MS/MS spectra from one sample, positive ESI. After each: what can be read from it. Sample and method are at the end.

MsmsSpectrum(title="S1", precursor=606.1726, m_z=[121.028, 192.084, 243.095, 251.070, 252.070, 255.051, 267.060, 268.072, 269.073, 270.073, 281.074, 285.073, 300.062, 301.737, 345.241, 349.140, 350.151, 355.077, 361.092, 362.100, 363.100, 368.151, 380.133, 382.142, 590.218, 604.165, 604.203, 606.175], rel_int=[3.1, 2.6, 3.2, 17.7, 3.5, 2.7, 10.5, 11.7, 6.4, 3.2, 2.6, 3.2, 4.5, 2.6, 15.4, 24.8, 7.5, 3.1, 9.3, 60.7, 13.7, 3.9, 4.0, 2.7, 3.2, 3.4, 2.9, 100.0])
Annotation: [M+Na]+ of C33H29NO9; a weak lead is Cn1c2c(OC3c4c(ccc5ccc(=O)oc45)OC(C)(C)C3O)c(O)ccc2c(=O)c2c(O)cc3c(c21)C=CC(C)(C)O3 or something close to it. It comes off at 459 s.
Possible structures for C33H29NO9 [M+Na]+ (probability): Cn1c2c(OC3c4c(ccc5ccc(=O)oc45)OC(C)(C)C3O)c(O)ccc2c(=O)c2c(O)cc3c(c21)C=CC(C)(C)O3, p=0.17 | other, p=0.83
Fragment ions: 121.028: C7H5O2+ | 251.070: C16H11O3+ | 255.051: C11H11O7+ | 268.072: C16H12O4+• | 270.073: C13H13NNaO4+ | 285.073: C14H14NaO5+ | 349.140: C20H22NaO4+ | 350.151: C23H21NNaO+ | 361.092: C18H17O8+ | 362.100: C19H17NNaO5+ | 368.151: C21H22NO5+ | 382.142: C23H21NNaO3+ | 606.175: precursor

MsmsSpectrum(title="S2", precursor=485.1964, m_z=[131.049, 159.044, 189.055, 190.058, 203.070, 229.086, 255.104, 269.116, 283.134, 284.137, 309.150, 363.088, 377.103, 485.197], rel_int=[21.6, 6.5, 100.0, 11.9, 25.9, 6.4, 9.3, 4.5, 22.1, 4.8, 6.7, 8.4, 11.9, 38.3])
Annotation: Ion C30H29O6+, likely [M+H]+ of C30H28O6; structure open. Class: Coumarins and derivatives. It comes off at 461 s.
Possible structures for C30H28O6 [M+H]+ (probability): Thamnosin, COc1cc2oc(=O)ccc2cc1C=CC1(C)CCC(C)=CC1c1cc2ccc(=O)oc2cc1OC, p=0.07 | C=C(C)C1C(c2c(OC)ccc3ccc(=O)oc23)C=C(C)CC1c1c(OC)ccc2ccc(=O)oc12, p=0.04 | COc1ccc2ccc(=O)oc2c1C=CC1(C)CCC(C)=CC1c1c(OC)ccc2ccc(=O)oc12, p=0.04 | other, p=0.85
Fragment ions: 131.049: C9H7O+ | 159.044: C10H7O2+ | 189.055: C11H9O3+ | 203.070: C12H11O3+ | 229.086: C14H13O3+ | 269.116: C17H17O3+ | 283.134: C18H19O3+ | 377.103: C22H17O6+ | 485.197: precursor

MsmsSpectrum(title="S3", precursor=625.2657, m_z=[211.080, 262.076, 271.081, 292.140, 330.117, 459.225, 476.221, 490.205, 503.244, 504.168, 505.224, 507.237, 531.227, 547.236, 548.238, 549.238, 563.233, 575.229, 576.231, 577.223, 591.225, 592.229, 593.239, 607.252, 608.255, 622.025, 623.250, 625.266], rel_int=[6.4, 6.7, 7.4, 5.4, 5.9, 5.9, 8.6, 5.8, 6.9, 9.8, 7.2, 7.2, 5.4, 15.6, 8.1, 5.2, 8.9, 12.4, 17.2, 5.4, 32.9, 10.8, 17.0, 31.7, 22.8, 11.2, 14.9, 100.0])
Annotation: Best ion formula, uncertain: C35H37N4O7+. It comes off at 462 s.
Fragment ions: 271.081: C12H15O7+ | 292.140: C12H22NO7+ | 330.117: C12H18N4O7+• | 476.221: C32H30NO3+ | 504.168: C31H24N2O5+• | 531.227: C34H31N2O4+ (CH6N2O3 lost) | 548.238: C30H34N3O7+ (C5H3N lost) | 549.238: C34H33N2O5+ (CH4N2O2 lost) | 575.229: C34H31N4O5+ (CH6O2 lost) | 577.223: C34H31N3O6+• | 591.225: C34H31N4O6+ (CH6O lost) | 593.239: C34H33N4O6+ (CH4O lost) | 625.266: precursor

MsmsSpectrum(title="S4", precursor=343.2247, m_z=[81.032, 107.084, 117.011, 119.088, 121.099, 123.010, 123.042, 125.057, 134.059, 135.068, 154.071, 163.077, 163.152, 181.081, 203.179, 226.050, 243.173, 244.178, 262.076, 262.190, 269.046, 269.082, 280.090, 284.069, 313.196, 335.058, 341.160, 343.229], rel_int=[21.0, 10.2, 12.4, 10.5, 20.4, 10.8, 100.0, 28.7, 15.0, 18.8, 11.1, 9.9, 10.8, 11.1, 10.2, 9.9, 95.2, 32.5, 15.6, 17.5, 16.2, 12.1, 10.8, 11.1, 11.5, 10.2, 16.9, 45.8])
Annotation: Best ion formula, uncertain: C20H32NaO3+. It comes off at 463 s.
Fragment ions: 123.042: C5H8NaO2+ | 125.057: C5H10NaO2+ | 203.179: C15H23+ | 243.173: C15H24NaO+

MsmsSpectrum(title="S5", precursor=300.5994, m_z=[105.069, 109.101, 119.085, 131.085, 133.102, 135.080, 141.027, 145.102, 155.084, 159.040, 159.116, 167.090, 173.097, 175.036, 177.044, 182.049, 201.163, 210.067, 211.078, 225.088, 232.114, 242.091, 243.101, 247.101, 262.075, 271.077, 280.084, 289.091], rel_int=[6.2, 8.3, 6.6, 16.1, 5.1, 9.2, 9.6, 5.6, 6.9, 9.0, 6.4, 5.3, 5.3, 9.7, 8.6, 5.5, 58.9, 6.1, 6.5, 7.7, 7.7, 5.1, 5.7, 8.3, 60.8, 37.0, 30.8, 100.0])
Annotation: No formula scored well. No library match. It comes off at 467 s.

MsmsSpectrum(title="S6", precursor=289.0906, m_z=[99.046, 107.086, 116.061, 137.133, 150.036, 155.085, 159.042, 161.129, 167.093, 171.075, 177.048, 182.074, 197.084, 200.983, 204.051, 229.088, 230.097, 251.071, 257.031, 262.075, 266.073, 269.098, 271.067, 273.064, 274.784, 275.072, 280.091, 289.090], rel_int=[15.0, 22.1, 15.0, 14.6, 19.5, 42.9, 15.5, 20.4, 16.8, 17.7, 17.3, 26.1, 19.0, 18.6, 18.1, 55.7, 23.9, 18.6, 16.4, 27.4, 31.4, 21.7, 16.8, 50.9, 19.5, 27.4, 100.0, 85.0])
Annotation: Low-mass fragments fit 167.093 C7H11N4O+. No formula scored well. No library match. It comes off at 467 s.

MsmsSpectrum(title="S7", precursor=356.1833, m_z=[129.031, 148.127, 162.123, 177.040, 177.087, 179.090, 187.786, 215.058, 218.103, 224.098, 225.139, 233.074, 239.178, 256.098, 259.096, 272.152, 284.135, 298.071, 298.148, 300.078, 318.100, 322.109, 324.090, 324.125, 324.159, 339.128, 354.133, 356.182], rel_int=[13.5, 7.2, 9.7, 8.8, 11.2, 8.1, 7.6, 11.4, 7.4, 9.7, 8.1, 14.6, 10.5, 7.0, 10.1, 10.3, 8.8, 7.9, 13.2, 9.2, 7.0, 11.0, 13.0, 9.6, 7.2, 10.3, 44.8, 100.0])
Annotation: Ion formula C19H27NNaO4+; adduct and structure open. This ion alone may not settle the call. It comes off at 469 s.

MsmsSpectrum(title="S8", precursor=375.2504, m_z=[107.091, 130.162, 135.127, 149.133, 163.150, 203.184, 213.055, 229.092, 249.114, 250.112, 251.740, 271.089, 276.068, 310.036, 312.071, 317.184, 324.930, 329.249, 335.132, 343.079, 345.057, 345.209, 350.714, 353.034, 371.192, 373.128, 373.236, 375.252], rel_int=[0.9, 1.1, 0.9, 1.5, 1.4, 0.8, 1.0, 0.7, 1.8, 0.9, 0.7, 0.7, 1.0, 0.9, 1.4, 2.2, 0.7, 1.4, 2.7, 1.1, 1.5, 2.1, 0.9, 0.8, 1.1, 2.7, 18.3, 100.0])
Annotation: Best ion formula, uncertain: C21H36NaO4+. It comes off at 478 s.

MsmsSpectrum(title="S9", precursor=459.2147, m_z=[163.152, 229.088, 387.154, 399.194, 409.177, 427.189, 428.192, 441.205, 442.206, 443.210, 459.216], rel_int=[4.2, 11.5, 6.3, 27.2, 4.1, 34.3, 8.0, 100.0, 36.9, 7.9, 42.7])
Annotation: Neutral losses: H2O to 441.205, CH4O to 427.189, C2H4O2 to 399.194. No formula scored well. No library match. It comes off at 479 s.

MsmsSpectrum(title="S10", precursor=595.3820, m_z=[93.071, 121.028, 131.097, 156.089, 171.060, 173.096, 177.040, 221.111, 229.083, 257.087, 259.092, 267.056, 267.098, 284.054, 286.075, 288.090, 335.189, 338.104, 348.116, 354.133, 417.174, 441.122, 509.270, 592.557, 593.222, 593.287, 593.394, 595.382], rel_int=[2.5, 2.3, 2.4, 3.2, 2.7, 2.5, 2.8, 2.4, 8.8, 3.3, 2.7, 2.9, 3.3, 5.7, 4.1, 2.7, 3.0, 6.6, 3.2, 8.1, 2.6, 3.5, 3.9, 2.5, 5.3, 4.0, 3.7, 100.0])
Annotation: Best ion formula, uncertain: C31H56NaO9+. This ion alone may not settle the call. It comes off at 486 s.

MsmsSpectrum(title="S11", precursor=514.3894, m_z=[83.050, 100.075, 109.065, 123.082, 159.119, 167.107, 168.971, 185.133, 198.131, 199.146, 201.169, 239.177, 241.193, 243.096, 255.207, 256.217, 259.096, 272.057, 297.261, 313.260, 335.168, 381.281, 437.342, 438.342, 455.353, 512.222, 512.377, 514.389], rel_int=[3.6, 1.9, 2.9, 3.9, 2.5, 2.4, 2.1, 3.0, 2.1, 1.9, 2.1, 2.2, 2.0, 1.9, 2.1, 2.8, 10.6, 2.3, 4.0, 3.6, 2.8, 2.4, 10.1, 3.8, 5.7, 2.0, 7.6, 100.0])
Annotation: Best ion formula, uncertain: C32H52NO4+. It comes off at 487 s.

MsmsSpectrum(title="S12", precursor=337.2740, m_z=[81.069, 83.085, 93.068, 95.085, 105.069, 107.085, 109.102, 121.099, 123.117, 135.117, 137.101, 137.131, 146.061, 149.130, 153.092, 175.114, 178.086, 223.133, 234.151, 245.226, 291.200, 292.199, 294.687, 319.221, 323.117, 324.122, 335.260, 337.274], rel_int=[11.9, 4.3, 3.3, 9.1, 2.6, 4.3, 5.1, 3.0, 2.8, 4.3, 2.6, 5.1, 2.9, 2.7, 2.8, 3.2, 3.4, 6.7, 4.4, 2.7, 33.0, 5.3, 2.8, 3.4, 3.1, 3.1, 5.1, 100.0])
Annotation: Best ion formula, uncertain: C21H37O3+. It comes off at 489 s.

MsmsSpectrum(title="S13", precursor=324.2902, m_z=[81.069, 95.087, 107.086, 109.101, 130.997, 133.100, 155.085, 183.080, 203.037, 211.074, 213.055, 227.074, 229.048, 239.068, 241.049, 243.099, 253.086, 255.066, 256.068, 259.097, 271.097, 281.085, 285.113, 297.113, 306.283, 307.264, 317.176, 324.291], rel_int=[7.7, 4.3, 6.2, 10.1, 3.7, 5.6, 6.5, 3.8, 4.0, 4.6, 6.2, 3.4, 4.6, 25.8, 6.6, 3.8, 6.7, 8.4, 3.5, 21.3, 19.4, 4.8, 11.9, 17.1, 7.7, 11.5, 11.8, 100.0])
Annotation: Ion formula C20H38NO2+; adduct and structure open. It comes off at 490 s.

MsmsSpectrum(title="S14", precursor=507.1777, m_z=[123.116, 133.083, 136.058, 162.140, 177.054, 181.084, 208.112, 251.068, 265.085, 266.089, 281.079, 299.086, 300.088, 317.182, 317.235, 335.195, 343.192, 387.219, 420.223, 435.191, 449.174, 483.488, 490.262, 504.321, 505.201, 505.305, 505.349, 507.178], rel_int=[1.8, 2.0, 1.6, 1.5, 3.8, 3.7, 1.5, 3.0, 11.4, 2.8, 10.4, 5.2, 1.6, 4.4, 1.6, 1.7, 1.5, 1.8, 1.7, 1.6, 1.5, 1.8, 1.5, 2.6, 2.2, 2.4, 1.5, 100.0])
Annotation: Best ion formula, uncertain: C30H28NaO6+. This scan alone may not settle the call. It comes off at 491 s.

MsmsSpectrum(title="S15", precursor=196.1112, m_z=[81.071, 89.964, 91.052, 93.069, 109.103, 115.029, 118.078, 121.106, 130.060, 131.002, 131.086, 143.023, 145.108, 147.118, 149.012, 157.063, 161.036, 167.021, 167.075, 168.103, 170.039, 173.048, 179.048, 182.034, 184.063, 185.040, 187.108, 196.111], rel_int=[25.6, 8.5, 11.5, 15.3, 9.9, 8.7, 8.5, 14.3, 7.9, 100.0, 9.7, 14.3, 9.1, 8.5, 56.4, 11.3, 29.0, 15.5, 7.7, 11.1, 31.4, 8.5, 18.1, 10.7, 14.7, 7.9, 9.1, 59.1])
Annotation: Low-mass fragments fit 131.086 C10H11+. No formula scored well. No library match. It comes off at 492 s.

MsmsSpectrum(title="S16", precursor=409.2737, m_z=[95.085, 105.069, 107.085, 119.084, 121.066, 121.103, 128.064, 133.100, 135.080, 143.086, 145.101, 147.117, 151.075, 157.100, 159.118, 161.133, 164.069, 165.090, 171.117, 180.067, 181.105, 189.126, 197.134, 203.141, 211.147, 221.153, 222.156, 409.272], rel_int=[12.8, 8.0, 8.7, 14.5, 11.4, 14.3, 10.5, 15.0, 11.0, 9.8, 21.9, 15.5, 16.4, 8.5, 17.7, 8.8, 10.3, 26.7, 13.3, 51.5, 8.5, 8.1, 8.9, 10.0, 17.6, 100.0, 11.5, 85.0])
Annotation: Best ion formula, uncertain: C27H37O3+. This scan alone may not settle the call. It comes off at 492 s.

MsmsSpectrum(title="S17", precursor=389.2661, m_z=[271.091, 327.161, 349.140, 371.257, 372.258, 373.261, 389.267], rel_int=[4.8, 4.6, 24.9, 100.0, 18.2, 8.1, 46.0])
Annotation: Ion C22H38NaO4+, likely [M+Na]+ of C22H38O4; structure open. It comes off at 493 s.
Fragment ions: 371.257: C22H36NaO3+ (H2O lost) | 389.267: precursor

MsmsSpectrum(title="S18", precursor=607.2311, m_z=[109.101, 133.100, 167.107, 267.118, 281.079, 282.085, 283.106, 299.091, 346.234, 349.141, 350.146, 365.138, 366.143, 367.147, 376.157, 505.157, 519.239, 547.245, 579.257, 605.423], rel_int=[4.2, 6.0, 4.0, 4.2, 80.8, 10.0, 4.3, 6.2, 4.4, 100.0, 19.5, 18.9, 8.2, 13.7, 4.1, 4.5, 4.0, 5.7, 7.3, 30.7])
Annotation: Best ion formula, uncertain: C35H36NaO8+. It comes off at 494 s.
Fragment ions: 109.101: C8H13+ | 167.107: C10H15O2+ | 281.079: C15H14NaO4+ | 299.091: C17H15O5+ | 349.141: C20H22NaO4+ | 365.138: C22H21O5+ | 519.239: C31H35O7+ (C4HNaO lost)

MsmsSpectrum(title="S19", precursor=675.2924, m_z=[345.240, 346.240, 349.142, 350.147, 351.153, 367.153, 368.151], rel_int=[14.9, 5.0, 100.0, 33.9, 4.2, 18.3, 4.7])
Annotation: Best ion formula, uncertain: C40H44NaO8+. It comes off at 495 s.
Fragment ions: 345.240: C20H34NaO3+ | 367.153: C22H23O5+

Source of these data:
Species: Citrus sinensis
Mass spectrometer: maXis 4G
Preparation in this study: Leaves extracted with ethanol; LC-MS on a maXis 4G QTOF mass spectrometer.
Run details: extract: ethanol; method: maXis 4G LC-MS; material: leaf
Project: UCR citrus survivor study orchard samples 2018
